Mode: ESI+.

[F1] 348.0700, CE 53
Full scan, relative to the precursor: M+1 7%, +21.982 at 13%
over 40%	136.062 [C5H6N5+ protonated adenine]
10 to 40%	348.071 [C10H15N5O7P+ precursor],119.035 [C5H3N4+],137.046 [C5H5N4O+]
up to 10%	97.028 [C5H5O2+],310.743,70.009
Call: [M+H]+ of C10H14N5O7P, probably adenosine 5'-monophosphate, Nc1ncnc2c1ncn2C1OC(COP(=O)(O)O)C(O)C1O. Confidence 0.80. RT 11.7 min.
Ranked candidates for C10H14N5O7P [M+H]+: 80% adenosine 5'-monophosphate, Nc1ncnc2c1ncn2C1OC(COP(=O)(O)O)C(O)C1O; 3% 3'-AMP, Nc1ncnc2c1ncn2C1OC(CO)C(OP(=O)(O)O)C1O; 17% something else

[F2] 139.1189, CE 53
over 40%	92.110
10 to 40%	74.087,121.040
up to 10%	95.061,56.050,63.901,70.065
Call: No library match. No confident formula. RT 11.3 min.

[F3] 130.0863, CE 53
over 40%	88.039 [C3H6NO2+ (C3H6 lost)],71.013 [C3H3O2+ (C3H9N lost)],84.081 [C5H10N+ (CH2O2 lost)]
10 to 40%	72.081 [C4H10N+ (C2H2O2 lost)],57.070 [C4H9+ (C2H3NO2 lost)],130.086 [C6H12NO2+ precursor],74.096 [C4H12N+ (C2O2 lost)],70.065 [C4H8N+ (C2H4O2 lost)]
up to 10%	71.060,85.040
Call: Likely formula C6H11NO2 ([M+H]+, ion C6H12NO2+). Confidence 0.87. The spectrum may be mixed. RT 19.0 min.

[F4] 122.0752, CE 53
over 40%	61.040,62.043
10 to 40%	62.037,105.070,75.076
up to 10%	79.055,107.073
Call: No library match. No confident formula. The spectrum may be mixed. RT 3.3 min.

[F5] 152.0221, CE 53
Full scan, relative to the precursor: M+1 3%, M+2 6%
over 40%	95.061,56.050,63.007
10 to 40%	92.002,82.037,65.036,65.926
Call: Ion formula C4H7KN3O+; adduct and structure open. This ion alone may not settle the call. RT 11.1 min.

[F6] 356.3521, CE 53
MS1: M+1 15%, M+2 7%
over 40%	356.353 [C22H46NO2+ precursor],72.081 [C4H10N+]
10 to 40%	311.293,92.002,85.940,57.070 [C4H9+],176.045,70.065 [C4H8N+],141.934
Call: Likely formula C22H45NO2 ([M+H]+, ion C22H46NO2+). Likely class: Fatty Acyls. A better scan would help confirm this. Confidence 0.93. RT 22.3 min.
Ranked candidates for C22H45NO2 [M+H]+: 26% 2-(dimethylamino)ethyl octadecanoate, CCCCCCCCCCCCCCCCCC(=O)OCCN(C)C; 4% 1-(dimethylamino)ethyl octadecanoate, CCCCCCCCCCCCCCCCCC(=O)OC(C)N(C)C; 70% something else

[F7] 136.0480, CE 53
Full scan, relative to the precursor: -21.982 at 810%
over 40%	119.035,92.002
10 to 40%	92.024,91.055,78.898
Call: Tentative composition C4H7N3NaO+. This ion alone may not settle the call. RT 11.2 min.

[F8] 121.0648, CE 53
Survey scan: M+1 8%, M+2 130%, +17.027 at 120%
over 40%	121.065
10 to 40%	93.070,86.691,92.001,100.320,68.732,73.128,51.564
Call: Ion formula C8H9O+; adduct and structure open. A better scan would help confirm this. Some main peaks are unassigned, so the spectrum may be mixed. RT 16.6 min.

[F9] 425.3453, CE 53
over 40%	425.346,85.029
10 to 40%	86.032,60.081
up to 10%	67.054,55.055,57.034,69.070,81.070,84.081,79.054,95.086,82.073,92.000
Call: Ion formula C25H46NO4+; adduct and structure open. The selected precursor is its M+1 isotope peak. Confidence 0.98. RT 5.3 min.

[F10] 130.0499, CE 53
over 40%	88.039 [C3H6NO2+ (C2H2O lost)],71.013 [C3H3O2+ (C2H5NO lost)]
10 to 40%	84.081,74.096,57.070
up to 10%	85.040,70.065,71.060,74.907,53.973
Call: Likely formula C5H7NO3 ([M+H]+, ion C5H8NO3+). Confidence 0.88. The spectrum may be mixed. RT 21.4 min.

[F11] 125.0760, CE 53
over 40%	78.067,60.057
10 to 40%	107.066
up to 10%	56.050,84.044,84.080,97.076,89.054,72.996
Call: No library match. No confident formula. Precursor loses H2O to 107.066. RT 11.1 min.

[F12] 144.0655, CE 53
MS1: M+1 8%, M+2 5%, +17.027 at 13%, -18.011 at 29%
over 40%	98.097,56.050 [C3H6N+ (C3H4O3 lost)],98.060 [C5H8NO+ (CH2O2 lost)],144.065 [C6H10NO3+ precursor]
10 to 40%	57.034 [C3H5O+ (C3H5NO2 lost)]
Call: Ion formula C6H10NO3+; adduct and structure open. Confidence 0.99. RT 4.1 min.

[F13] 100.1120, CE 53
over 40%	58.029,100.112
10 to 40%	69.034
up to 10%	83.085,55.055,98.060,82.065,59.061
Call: Ion formula C6H14N+; adduct and structure open. The spectrum may be mixed. RT 7.1 min.

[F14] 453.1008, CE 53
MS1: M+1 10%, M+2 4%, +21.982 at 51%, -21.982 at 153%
over 40%	238.045 [C5H14NNaO6P+],110.071,86.097 [C5H12N+],195.003
10 to 40%	156.077,83.061 [C4H7N2+],69.070 [C5H9+],93.045 [C5H5N2+],92.000 [C4N2O+•]
up to 10%	95.061 [C5H7N2+],92.006,56.050 [C3H6N+],167.048,319.211
Call: [2M+Na]+ of C5H14NO6P, probably glycerol-3-phosphoethanolamine, NCCOP(=O)(O)OCC(O)CO. This ion alone may not settle the call. Confidence 0.72. RT 12.7 min.

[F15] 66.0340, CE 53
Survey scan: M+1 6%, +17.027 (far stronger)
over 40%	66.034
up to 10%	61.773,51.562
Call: Tentative composition C4H4N+. This ion alone may not settle the call. RT 14.6 min.

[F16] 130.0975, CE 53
over 40%	70.065 [C4H8N+ (CH4N2O lost)]
10 to 40%	88.039,71.013,112.087 [C5H10N3+ (H2O lost)]
up to 10%	71.061 [C3H7N2+ (C2H5NO lost)],60.056,86.060 [C4H8NO+ (CH4N2 lost)],87.004,113.964,74.097,57.070,130.098 [C5H12N3O+ precursor],84.081,72.937
Call: Likely formula C5H11N3O ([M+H]+, ion C5H12N3O+). Confidence 0.82. The spectrum may be mixed. RT 8.6 min.
Ranked candidates for C5H11N3O [M+H]+: 29% 4-guanidinobutanal, N=C(N)NCCCC=O; 15% 2-hydroxypyrrolidine-1-carboximidamide, N=C(N)N1CCCC1O; 56% something else

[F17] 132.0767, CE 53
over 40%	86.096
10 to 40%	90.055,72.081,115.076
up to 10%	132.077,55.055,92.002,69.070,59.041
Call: Ion formula C4H10N3O2+; adduct and structure open. Some main peaks are unassigned, so the spectrum may be mixed. The spectrum may be mixed. RT 7.1 min.

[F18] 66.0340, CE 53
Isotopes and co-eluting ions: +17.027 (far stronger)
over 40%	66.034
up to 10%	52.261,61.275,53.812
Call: Tentative composition C4H4N+. This ion alone may not settle the call. RT 20.7 min.

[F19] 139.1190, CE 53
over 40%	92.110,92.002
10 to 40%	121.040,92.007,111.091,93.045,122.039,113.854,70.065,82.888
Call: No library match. No confident formula. RT 24.0 min.

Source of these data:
Instrument: Thermo Q Exactive Orbitrap
Study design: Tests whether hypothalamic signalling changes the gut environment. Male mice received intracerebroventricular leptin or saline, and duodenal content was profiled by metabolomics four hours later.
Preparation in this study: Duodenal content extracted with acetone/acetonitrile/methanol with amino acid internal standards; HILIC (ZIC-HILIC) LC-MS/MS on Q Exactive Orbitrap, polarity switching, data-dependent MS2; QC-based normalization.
Run type: pooled QC
Run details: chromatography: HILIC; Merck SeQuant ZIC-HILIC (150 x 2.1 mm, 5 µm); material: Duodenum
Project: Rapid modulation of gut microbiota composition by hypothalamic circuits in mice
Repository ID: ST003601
